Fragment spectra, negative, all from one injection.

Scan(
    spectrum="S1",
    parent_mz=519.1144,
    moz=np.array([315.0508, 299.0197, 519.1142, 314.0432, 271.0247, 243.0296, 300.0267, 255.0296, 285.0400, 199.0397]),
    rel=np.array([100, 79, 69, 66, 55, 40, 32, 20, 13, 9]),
    ion=["C16H11O7-", "", "C24H23O13- (precursor)", "C16H10O7-•", "", "C13H7O5-", "C15H8O7-•", "", "C15H9O6-", "C12H7O3-"]
)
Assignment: [M-H]- of C24H24O13; a weak lead is isorhamnetin 3-(6''-acetylgalactoside), COc1cc(-c2oc3cc(O)cc(O)c3c(=O)c2OC2OC(COC(C)=O)C(O)C(O)C2O)ccc1O or something close to it. Class: Flavonoids. CE 27.5.
Candidates for C24H24O13 [M-H]-, with the chance of each: isorhamnetin 3-(6''-acetylgalactoside), COc1cc(-c2oc3cc(O)cc(O)c3c(=O)c2OC2OC(COC(C)=O)C(O)C(O)C2O)ccc1O (0.20); none of these (0.80)

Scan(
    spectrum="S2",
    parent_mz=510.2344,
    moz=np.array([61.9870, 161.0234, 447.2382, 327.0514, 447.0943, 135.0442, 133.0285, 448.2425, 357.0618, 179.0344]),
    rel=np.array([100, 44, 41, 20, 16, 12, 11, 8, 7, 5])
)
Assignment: Ion formula probably C25H36NO10-. CE 27.5.

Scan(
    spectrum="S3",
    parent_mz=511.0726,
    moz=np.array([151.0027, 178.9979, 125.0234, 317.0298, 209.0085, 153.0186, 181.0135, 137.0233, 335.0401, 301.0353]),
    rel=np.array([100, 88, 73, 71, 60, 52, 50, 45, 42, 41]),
    ion=["", "", "", "C15H9O8-", "C9H5O6-", "C7H5O4-", "C8H5O5-", "", "C15H11O9-", "C15H9O7-"]
)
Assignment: C21H19O15-; most likely C21H20O15 as [M-H]-. No structure assigned. CE 27.5.

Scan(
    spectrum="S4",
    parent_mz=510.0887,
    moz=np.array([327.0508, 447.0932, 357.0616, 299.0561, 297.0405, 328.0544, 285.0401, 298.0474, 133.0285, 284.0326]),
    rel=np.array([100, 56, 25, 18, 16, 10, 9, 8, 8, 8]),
    ion=["C17H11O7-", "", "C18H13O8-", "C16H11O6-", "C16H9O6-", "", "C15H9O6-", "", "", ""]
)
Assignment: Ion formula probably C21H20NO14-. CE 27.5.

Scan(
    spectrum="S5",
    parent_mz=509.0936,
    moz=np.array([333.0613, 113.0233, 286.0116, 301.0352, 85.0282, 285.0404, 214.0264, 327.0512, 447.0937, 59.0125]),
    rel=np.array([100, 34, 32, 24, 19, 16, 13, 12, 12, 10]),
    ion=["C16H13O8-", "", "", "C15H9O7-", "", "C15H9O6-", "", "C17H11O7-", "C21H19O11- (loss of CH2O3)", ""]
)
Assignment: C22H21O14-; most likely C22H22O14 as [M-H]-. No structure assigned. CE 27.5.
Candidates for C22H22O14 [M-H]-, with the chance of each: COc1c(O)cc2c(c1O)C(=O)C(O)C(c1ccc(OC3OC(C(=O)O)C(O)C(O)C3O)c(O)c1)O2 (0.10); none of these (0.90)

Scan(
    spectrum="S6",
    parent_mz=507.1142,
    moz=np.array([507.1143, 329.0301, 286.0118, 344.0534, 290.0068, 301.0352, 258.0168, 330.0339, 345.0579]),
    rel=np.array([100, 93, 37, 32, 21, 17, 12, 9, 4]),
    ion=["C23H23O13- (precursor)", "C16H9O8-", "", "C17H12O8-•", "", "C15H9O7-", "", "", ""]
)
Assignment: Likely Syringetin-3-O-glucoside, COc1cc(-c2oc3cc(O)cc(O)c3c(=O)c2OC2OC(CO)C(O)C(O)C2O)cc(OC)c1O or a close isomer (C23H24O13, [M-H]-). CE 27.5.

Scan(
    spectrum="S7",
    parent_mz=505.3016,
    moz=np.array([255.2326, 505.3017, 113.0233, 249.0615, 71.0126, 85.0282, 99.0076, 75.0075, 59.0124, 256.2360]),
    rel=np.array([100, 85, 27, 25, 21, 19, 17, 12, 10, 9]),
    ion=["C16H31O2-", "C25H45O10- (precursor)", "", "C9H13O8-", "", "", "", "", "", ""]
)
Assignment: Ion formula probably C25H45O10-. The call may need more than this one scan. CE 27.5.

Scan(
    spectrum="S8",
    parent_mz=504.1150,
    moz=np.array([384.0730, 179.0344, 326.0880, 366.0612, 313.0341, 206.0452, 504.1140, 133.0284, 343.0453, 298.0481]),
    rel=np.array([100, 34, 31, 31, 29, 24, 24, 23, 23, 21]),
    ion=["C19H14NO8-", "C9H7O4-", "C14H16NO8-", "C19H12NO7-", "", "C10H8NO4-", "C23H22NO12- (precursor)", "", "C17H11O8-", "C16H10O6-•"]
)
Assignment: C23H22NO12-; most likely C23H23NO12 as [M-H]-. No structure assigned. CE 27.5.

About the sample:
Source given for the study: Cyperus rotundus
Mass spectrometer: Q Exactive
Study: Reference metabolome of Cyperus rotundus, several tissues, redundant spectra removed
